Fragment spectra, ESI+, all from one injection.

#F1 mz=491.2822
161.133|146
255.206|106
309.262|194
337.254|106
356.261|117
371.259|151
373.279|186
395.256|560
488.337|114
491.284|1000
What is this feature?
Tentative composition C22H44NaO10+. Another ion of the same compound would help confirm this. Elutes at 4.2 min.

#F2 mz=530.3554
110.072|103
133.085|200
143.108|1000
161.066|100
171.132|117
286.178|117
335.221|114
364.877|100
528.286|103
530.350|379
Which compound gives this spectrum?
Composition C24H52NO11+; not identified further. A better scan would help confirm this. Elutes at 4.3 min.

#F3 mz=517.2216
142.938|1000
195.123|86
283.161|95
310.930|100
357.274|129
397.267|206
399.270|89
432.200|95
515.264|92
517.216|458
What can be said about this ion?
Tentative composition C26H38NaO7S+. Another ion of the same compound would help confirm this. Much of the strong signal is not assigned to this ion. Elutes at 4.4 min.

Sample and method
Species: Homo sapiens
MS platform: maXis
Study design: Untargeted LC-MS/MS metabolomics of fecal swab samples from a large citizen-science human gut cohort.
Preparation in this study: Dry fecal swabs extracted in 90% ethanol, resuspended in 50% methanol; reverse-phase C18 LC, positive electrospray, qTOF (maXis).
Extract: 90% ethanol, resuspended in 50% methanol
Material: feces
Clinical group: unhealthy (not otherwise specified)
Title: AmericanGut3K dataset
